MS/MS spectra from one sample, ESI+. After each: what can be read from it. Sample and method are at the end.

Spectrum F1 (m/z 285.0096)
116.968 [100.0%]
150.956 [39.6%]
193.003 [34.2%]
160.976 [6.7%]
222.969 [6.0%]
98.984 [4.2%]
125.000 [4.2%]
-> Reads as inorganic or metal-containing ion. (p = 0.80). RT = 31.6 min

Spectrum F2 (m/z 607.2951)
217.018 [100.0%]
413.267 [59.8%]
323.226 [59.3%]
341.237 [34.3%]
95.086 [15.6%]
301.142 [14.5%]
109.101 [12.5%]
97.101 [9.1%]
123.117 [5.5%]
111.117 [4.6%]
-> By mass alone: 123.117 C9H15+, 109.101 C8H13+, 97.101 C7H13+, 95.086 C7H11+. RT = 30.2 min

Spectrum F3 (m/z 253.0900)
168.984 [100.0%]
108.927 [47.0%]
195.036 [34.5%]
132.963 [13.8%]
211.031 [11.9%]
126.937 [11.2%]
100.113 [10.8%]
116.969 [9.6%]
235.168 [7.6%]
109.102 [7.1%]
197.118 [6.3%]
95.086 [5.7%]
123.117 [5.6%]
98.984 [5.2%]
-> By mass alone: 123.117 C9H15+, 109.102 C8H13+, 95.086 C7H11+. RT = 34.4 min

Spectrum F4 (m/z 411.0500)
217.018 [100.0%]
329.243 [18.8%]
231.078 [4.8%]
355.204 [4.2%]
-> Unassigned. RT = 30.0 min

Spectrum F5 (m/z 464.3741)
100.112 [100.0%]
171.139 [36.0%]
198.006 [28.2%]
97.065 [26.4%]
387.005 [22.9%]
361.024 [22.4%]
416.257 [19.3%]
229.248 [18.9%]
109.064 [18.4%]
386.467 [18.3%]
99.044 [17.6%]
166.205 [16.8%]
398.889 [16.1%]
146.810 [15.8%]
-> Tentative composition C28H50NO4+. RT = 30.1 min

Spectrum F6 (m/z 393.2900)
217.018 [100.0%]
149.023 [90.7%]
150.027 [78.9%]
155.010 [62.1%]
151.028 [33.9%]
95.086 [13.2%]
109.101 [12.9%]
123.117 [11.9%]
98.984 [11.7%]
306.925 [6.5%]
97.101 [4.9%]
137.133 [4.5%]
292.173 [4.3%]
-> By mass alone: 123.117 C9H15+, 109.101 C8H13+, 95.086 C7H11+. RT = 30.1 min

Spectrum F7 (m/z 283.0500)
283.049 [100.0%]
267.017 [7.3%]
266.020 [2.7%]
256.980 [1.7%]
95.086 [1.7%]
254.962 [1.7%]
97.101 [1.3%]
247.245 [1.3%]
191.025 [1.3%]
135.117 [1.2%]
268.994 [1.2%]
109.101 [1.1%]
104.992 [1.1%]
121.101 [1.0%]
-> By mass alone: 97.101 C7H13+, 95.086 C7H11+. RT = 35.6 min

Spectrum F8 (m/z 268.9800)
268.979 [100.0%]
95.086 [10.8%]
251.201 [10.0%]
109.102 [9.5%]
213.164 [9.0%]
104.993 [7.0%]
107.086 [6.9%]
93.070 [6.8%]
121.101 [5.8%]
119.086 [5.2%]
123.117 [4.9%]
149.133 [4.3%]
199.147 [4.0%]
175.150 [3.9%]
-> Unassigned. RT = 31.4 min

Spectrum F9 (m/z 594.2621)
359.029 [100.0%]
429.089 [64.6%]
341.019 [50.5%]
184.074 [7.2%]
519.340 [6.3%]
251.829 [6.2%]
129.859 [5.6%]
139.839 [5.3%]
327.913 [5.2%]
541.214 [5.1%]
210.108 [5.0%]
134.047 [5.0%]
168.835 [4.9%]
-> Reads as siloxane background ion. (p = 0.95). RT = 33.4 min

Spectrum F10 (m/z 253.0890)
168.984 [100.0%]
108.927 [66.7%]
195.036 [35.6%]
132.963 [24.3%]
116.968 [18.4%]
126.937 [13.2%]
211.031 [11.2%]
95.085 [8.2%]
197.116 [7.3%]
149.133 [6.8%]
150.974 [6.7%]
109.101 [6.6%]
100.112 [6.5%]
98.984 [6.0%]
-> By mass alone: 149.133 C11H17+, 109.101 C8H13+, 95.085 C7H11+. RT = 31.6 min

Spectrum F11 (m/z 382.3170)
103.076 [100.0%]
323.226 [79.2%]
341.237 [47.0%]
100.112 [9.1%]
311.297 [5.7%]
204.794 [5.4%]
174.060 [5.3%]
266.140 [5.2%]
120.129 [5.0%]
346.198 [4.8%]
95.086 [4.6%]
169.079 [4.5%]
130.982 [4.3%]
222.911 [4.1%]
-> By mass alone: 103.076 C5H11O2+, 100.112 C6H14N+. RT = 29.8 min

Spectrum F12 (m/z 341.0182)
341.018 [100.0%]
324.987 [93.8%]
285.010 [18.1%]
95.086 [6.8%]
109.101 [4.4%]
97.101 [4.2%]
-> Ranked ion formulas (unconfirmed): C10H15O9P2+ (score 0.27, explains 51%). By mass alone: 95.086 C7H11+. RT = 33.4 min

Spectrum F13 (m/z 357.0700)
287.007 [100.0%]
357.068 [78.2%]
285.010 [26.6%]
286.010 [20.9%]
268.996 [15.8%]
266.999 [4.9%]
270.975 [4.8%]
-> Ranked ion formulas (unconfirmed): C18H14FN2O3S+ (score 0.24, explains 67%). RT = 35.2 min

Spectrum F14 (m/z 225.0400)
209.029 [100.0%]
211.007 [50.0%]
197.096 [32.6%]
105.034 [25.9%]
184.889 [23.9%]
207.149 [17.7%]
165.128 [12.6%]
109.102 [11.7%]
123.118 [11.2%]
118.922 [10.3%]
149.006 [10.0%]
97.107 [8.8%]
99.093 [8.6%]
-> Unassigned. RT = 32.0 min

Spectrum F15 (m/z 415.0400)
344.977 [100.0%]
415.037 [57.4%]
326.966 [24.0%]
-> Reads as inorganic or metal-containing ion. (p = 0.80). RT = 32.4 min

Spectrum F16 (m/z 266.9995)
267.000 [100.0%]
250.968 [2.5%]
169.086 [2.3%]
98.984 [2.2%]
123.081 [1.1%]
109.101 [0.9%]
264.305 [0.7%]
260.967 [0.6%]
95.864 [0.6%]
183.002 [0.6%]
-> Reads as inorganic or metal-containing ion. (p = 0.80). RT = 31.4 min

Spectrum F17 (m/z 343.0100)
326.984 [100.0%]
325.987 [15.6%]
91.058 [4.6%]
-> Reads as inorganic or metal-containing ion. (p = 0.80). RT = 35.1 min

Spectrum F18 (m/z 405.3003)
149.023 [100.0%] "C8H5O3+"
109.101 [11.2%] "C8H13+"
236.236 [5.0%]
229.167 [4.8%]
117.120 [4.8%]
-> Tentative composition C25H41O4+. Class: Benzene and substituted derivatives. (p = 0.64). RT = 33.1 min.
Possible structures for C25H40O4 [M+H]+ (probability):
- 2-(5-ethyl-13-methyltetradecan-7-yl)oxycarbonylbenzoic acid, CCCCC(CC)CC(CCCCCC(C)C)OC(=O)c1ccccc1C(=O)O, p=0.12
- 2-(3,14-dimethylpentadecan-4-yloxycarbonyl)benzoic acid, CCC(C)C(CCCCCCCCCC(C)C)OC(=O)c1ccccc1C(=O)O, p=0.06
- 2-(3-methylhexadecan-4-yloxycarbonyl)benzoic acid, CCCCCCCCCCCCC(OC(=O)c1ccccc1C(=O)O)C(C)CC, p=0.04
- 2-(2,14-dimethylpentadecan-8-yloxycarbonyl)benzoic acid, CC(C)CCCCCC(CCCCCC(C)C)OC(=O)c1ccccc1C(=O)O, p=0.03
- 2-(5-ethyl-13-methyltetradecan-6-yl)oxycarbonylbenzoic acid, CCCCC(CC)C(CCCCCCC(C)C)OC(=O)c1ccccc1C(=O)O, p=0.03
- something else, p=0.72

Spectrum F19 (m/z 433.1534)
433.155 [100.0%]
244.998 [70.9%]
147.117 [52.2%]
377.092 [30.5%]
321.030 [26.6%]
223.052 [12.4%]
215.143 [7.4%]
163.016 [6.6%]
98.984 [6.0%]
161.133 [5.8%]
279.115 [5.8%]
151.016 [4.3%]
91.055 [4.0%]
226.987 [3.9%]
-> Ranked ion formulas (unconfirmed): C19H31O7P2+ (score 0.20, explains 100%). Precursor loses C4H8 to 377.092. By mass alone: 161.133 C12H17+, 147.117 C11H15+, 91.055 C7H7+. RT = 34.0 min

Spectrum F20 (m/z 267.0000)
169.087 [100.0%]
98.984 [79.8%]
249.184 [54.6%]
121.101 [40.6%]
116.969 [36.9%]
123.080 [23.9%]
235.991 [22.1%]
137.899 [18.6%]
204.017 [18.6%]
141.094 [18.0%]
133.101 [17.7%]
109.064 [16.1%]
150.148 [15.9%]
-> Unassigned. RT = 32.6 min

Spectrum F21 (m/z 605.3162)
605.316 [100.0%] "C33H51O6P2+ (precursor)"
399.149 [21.8%] "C19H29O5P2+"
225.068 [10.8%] "C11H14O3P+"
269.131 [10.1%] "C14H22O3P+"
337.193 [5.7%] "C19H30O3P+"
279.115 [4.9%] "C15H20O3P+"
335.177 [4.8%] "C19H28O3P+"
95.086 [4.4%] "C7H11+"
109.101 [3.3%] "C8H13+"
97.101 [2.3%] "C7H13+"
135.117 [1.8%] "C10H15+"
121.101 [1.7%] "C9H13+"
265.253 [1.7%] "C18H33O+"
281.130 [1.7%] "C15H22O3P+"
-> C33H51O6P2+; most likely C33H50O6P2 as [M+H]+. No structure assigned. (p = 0.77). RT = 33.3 min.
Possible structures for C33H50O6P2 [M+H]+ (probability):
- Bis (2,4-di-tert-butylphenyl) pentaerythritol diphosphite, CC(C)(C)c1ccc(OP2OCC3(CO2)COP(Oc2ccc(C(C)(C)C)cc2C(C)(C)C)OC3)c(C(C)(C)C)c1, p=0.30
- CC(C)Cc1ccc(OP2OCC3(CO2)COP(Oc2ccc(C(C)(C)C)cc2C(C)(C)C)OC3)c(C(C)(C)C)c1, p=0.04
- something else, p=0.66

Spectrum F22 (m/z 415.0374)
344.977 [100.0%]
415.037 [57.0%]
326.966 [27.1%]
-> Reads as inorganic or metal-containing ion. (p = 0.80). RT = 31.3 min

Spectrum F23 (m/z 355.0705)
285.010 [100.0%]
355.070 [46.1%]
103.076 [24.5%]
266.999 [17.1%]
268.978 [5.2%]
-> Reads as siloxane background ion. (p = 0.95). RT = 32.0 min

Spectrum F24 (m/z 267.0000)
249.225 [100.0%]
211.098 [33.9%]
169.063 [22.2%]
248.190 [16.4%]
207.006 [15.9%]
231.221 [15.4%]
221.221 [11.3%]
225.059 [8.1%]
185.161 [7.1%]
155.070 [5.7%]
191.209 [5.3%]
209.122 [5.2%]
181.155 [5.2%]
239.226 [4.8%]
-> Reads as inorganic or metal-containing ion. A better scan would help confirm this. (p = 0.78). RT = 34.9 min

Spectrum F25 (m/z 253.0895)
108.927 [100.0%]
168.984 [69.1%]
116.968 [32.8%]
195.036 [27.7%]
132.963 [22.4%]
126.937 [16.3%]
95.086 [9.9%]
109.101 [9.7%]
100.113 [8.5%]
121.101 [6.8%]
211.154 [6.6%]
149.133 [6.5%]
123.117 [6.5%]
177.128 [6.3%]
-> By mass alone: 149.133 C11H17+, 123.117 C9H15+, 121.101 C9H13+, 109.101 C8H13+, 95.086 C7H11+. RT = 32.8 min

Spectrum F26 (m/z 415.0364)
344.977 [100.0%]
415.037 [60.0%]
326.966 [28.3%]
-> Reads as inorganic or metal-containing ion. (p = 0.80). RT = 35.2 min

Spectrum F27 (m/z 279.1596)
149.023 [100.0%] "C8H5O3+ (loss of C8H18O)"
201.046 [44.9%]
219.057 [23.0%]
95.086 [17.3%] "C7H11+ (loss of C9H12O4)"
137.096 [11.7%] "C9H13O+ (loss of C7H10O3)"
109.101 [11.3%] "C8H13+ (loss of C8H10O4)"
123.117 [10.2%] "C9H15+ (loss of C7H8O4)"
135.117 [9.9%] "C10H15+ (loss of C6H8O4)"
121.101 [9.5%] "C9H13+ (loss of C7H10O4)"
243.210 [8.0%]
107.086 [6.3%] "C8H11+ (loss of C8H12O4)"
261.218 [6.1%]
149.134 [5.6%] "C11H17+ (loss of C5H6O4)"
133.102 [5.6%] "C10H13+ (loss of C6H10O4)"
-> C16H23O4+; most likely C16H22O4 as [M+H]+. No structure assigned. Class: Benzene and substituted derivatives. (p = 0.99). RT = 30.1 min.
Possible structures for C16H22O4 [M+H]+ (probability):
- Dibutyl phthalate, CCCCOC(=O)c1ccccc1C(=O)OCCCC, p=0.30
- Diisobutyl phthalate, CC(C)COC(=O)c1ccccc1C(=O)OCC(C)C, p=0.07
- something else, p=0.63

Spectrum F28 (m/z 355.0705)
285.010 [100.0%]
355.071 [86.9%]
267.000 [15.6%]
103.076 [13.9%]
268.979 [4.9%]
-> Reads as siloxane background ion. (p = 0.95). RT = 34.7 min

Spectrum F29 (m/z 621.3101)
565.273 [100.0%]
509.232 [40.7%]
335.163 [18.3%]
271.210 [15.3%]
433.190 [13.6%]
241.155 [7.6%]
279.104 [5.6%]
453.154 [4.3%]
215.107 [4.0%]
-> Ion formula C33H51O7P2+; adduct and structure open. A better scan would help confirm this. RT = 34.5 min

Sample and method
Species: Mus musculus
Instrument: LTQ Orbitrap Velos
Sample metadata: time: 2 days; material: lung; method: lipidomics LC-MS/MS positive mode, LTQ Orbitrap Velos
Data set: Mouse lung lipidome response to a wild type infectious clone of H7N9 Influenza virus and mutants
